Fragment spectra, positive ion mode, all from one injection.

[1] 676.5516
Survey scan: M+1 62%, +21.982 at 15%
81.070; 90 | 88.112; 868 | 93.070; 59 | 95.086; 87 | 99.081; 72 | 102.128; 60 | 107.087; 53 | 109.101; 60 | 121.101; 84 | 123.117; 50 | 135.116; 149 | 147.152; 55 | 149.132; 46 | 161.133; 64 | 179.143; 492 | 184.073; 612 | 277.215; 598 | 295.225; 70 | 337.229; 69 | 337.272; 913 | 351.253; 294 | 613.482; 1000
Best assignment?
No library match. No confident formula. Low-mass fragments fit 161.133 C12H17+, 121.101 C9H13+, 109.101 C8H13+, 102.128 C6H16N+, 99.081 C6H11O+, 95.086 C7H11+, 93.070 C7H9+, 88.112 C5H14N+, 81.070 C6H9+. RT = 6.9 min CE 25.

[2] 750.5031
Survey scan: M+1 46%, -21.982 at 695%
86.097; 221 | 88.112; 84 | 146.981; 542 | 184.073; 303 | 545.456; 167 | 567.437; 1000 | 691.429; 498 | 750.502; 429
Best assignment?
Tentative composition C40H74NNaO8P+. Confidence 0.79. RT = 7.0 min CE 25.
Peaks: 750.502: C40H74NNaO8P+ precursor; 691.429: C37H65NaO8P+ (loss of C3H9N); 146.981: C2H5NaO4P+; 88.112: C5H14N+; 86.097: C5H12N+

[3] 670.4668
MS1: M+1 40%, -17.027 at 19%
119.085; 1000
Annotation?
Tentative composition C40H64NO7+. Confidence 0.77. RT = 6.8 min CE 25.
Peaks: 119.085: C9H11+

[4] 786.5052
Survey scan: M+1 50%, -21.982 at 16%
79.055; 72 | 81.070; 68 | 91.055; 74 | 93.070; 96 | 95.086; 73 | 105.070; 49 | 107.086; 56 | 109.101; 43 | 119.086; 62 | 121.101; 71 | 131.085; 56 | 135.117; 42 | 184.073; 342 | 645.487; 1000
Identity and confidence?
The ion is C45H73NO8P+. RT = 7.0 min CE 25.

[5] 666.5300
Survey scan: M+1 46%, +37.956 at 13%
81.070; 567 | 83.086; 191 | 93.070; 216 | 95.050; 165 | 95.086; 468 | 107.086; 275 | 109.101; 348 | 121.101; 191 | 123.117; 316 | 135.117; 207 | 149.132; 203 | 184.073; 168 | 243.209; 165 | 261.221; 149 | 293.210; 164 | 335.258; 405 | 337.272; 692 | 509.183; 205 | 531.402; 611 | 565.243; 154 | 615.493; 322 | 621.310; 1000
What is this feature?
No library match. No confident formula. Low-mass fragments fit 149.132 C11H17+, 135.117 C10H15+, 123.117 C9H15+, 121.101 C9H13+, 109.101 C8H13+, 107.086 C8H11+, 95.086 C7H11+, 95.050 C6H7O+, 93.070 C7H9+, 83.086 C6H11+, 81.070 C6H9+. RT = 6.8 min CE 25.

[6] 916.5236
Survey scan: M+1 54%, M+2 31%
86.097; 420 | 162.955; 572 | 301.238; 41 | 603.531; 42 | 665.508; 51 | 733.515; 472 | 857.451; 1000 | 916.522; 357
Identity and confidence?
Likely the lipid PC 44:12 (C52H80NO8P, [M+K]+). Another ion of the same compound would help confirm this. Confidence 0.79. RT = 7.0 min CE 25.
Peaks: 916.522: C52H80KNO8P+ precursor; 857.451: C49H71KO8P+ (loss of C3H9N); 301.238: C17H33O4+; 162.955: C2H5KO4P+; 86.097: C5H12N+

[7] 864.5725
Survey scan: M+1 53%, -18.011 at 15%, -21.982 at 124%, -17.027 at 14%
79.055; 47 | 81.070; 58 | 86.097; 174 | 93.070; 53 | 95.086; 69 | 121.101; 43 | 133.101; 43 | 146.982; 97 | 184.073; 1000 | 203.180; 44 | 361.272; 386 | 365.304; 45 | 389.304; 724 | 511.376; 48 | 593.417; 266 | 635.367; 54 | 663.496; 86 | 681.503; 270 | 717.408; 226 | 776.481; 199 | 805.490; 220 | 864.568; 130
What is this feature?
C48H83NO10P+; most likely C48H82NO10P as [M+H]+. No structure assigned. RT = 7.0 min CE 25.

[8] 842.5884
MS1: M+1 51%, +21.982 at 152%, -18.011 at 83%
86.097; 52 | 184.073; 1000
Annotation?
Tentatively the lipid PC 38:4;O2 (C46H84NO10P, [M+H]+). Confidence 0.52. RT = 6.9 min CE 25.
Peaks: 184.073: C5H15NO4P+; 86.097: C5H12N+

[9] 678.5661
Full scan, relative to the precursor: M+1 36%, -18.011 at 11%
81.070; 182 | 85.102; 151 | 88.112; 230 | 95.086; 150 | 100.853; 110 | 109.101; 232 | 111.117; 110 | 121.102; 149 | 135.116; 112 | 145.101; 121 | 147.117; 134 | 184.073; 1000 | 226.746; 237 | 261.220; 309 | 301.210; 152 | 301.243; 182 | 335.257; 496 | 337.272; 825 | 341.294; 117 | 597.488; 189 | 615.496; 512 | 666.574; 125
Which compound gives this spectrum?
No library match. No confident formula. Low-mass fragments fit 147.117 C11H15+, 121.102 C9H13+, 111.117 C8H15+, 109.101 C8H13+, 95.086 C7H11+, 88.112 C5H14N+, 85.102 C6H13+, 81.070 C6H9+. RT = 6.8 min CE 25.

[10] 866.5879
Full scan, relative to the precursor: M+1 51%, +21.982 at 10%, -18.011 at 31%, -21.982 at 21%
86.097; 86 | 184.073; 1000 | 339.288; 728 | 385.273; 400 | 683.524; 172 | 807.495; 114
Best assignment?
C48H85NO10P+; most likely C48H84NO10P as [M+H]+. No structure assigned. Class: Glycerophospholipids. Confidence 0.85. RT = 6.9 min CE 25.
Peaks: 184.073: C5H15NO4P+; 86.097: C5H12N+

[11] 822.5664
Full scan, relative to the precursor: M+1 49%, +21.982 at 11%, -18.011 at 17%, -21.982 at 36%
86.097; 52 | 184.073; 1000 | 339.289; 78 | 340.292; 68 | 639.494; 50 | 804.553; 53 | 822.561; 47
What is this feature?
Likely the lipid PC 38:6;O (C46H80NO9P, [M+H]+). Confidence 0.87. RT = 6.9 min CE 25.
Peaks: 822.561: C46H81NO9P+ precursor; 804.553: C46H79NO8P+ (loss of H2O); 184.073: C5H15NO4P+; 86.097: C5H12N+

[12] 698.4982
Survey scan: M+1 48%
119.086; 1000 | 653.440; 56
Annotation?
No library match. Ranked ion formulas (unconfirmed): C42H68NO7+ (95% of fragment height). Top candidate: [M+H]+ of C42H67NO7. Assuming C42H68NO7+: fragment formulas: 653.440 C40H61O7+, 119.086 C9H11+. RT = 6.8 min CE 25.

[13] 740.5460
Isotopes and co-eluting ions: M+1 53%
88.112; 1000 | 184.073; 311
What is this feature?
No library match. Ranked ion formulas (unconfirmed): C45H74NO7+ (94% of fragment height). Low-mass fragments fit 88.112 C5H14N+. RT = 6.8 min CE 25.

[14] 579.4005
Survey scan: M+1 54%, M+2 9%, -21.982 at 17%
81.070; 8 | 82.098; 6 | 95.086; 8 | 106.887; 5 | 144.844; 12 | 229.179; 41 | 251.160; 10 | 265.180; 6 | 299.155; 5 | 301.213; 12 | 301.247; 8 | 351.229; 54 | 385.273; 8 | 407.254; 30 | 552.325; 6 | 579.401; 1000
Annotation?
The ion is C35H56NaO5+. Another ion of the same compound would help confirm this. RT = 6.9 min CE 25.

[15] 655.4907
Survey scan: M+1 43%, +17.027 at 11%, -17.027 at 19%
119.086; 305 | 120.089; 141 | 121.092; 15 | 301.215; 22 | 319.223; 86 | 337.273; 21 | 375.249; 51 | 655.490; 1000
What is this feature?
Tentative composition C39H68NaO6+. RT = 6.8 min CE 25.
Peaks: 655.490: C39H68NaO6+ precursor; 301.215: C18H30NaO2+; 119.086: C9H11+

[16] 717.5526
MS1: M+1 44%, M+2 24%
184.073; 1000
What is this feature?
Tentative composition C39H78N2O7P+. RT = 6.9 min CE 25.
Peaks: 184.073: C5H15NO4P+

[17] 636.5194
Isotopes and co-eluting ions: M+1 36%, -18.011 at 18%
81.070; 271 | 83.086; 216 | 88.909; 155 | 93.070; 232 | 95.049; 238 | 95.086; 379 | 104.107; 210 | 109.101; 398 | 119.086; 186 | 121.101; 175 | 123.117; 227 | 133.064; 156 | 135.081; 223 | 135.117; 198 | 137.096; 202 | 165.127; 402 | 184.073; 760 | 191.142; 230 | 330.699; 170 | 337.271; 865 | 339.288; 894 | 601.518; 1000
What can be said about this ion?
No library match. No confident formula. Low-mass fragments fit 137.096 C9H13O+, 135.117 C10H15+, 135.081 C9H11O+, 123.117 C9H15+, 121.101 C9H13+, 119.086 C9H11+, 109.101 C8H13+, 104.107 C5H14NO+, 95.086 C7H11+, 95.049 C6H7O+, 93.070 C7H9+, 83.086 C6H11+, 81.070 C6H9+. Commonly read as 104.107 (choline), though other structures fit. RT = 6.9 min CE 25.

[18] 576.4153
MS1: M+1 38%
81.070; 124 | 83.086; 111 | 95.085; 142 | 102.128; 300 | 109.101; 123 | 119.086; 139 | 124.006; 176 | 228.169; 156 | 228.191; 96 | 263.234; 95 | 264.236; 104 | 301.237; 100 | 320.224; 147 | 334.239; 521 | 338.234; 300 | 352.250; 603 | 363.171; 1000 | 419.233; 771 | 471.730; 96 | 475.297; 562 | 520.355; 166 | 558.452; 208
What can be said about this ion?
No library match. No confident formula. Mass differences fit C4H8 to 520.355. Low-mass fragments fit 119.086 C9H11+, 109.101 C8H13+, 102.128 C6H16N+, 95.085 C7H11+, 83.086 C6H11+, 81.070 C6H9+. RT = 6.8 min CE 25.

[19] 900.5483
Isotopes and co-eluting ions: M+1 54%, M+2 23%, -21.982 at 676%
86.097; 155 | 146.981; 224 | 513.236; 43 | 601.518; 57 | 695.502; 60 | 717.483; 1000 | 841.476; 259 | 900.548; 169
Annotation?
Likely the lipid PC 44:12 (C52H80NO8P, [M+Na]+). Confidence 0.75. RT = 6.9 min CE 25.
Peaks: 900.548: C52H80NNaO8P+ precursor; 146.981: C2H5NaO4P+; 86.097: C5H12N+

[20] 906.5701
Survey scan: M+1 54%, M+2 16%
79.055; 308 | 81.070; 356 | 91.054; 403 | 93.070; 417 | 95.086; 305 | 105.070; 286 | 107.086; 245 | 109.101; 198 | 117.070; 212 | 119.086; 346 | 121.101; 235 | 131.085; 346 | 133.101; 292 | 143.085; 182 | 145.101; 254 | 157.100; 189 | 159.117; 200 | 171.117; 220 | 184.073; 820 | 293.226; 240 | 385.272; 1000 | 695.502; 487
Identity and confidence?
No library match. No confident formula. Low-mass fragments fit 171.117 C13H15+, 159.117 C12H15+, 145.101 C11H13+, 133.101 C10H13+, 131.085 C10H11+, 121.101 C9H13+, 119.086 C9H11+, 117.070 C9H9+, 109.101 C8H13+, 107.086 C8H11+, 105.070 C8H9+, 95.086 C7H11+, 93.070 C7H9+, 91.054 C7H7+, 81.070 C6H9+, 79.055 C6H7+. Commonly read as 91.054 (benzyl or tropylium), though other structures fit. RT = 6.9 min CE 25.

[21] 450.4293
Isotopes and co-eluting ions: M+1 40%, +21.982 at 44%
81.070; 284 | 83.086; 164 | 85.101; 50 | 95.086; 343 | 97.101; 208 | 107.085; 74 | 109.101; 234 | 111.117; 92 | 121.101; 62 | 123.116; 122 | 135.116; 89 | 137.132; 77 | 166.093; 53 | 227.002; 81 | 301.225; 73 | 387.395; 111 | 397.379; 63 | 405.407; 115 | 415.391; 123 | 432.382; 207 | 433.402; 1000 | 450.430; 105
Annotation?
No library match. No confident formula. Low-mass fragments fit 123.116 C9H15+, 121.101 C9H13+, 111.117 C8H15+, 109.101 C8H13+, 107.085 C8H11+, 97.101 C7H13+, 95.086 C7H11+, 83.086 C6H11+, 81.070 C6H9+. RT = 7.0 min CE 25.

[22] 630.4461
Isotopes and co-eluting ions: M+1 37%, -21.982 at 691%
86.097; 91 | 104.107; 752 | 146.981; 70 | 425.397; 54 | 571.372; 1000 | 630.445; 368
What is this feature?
The ion is C32H66NNaO7P+. RT = 6.9 min CE 25.

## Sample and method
MS platform: Thermo Q Exactive Plus Orbitrap
Run type: pooled QC
Method: positive mode, reversed phase C18
Sample: material: Liver; chromatography: Reversed phase; ACQUITY UPLC CSH C18 (100 x 2.1mm,1.7um)
Title: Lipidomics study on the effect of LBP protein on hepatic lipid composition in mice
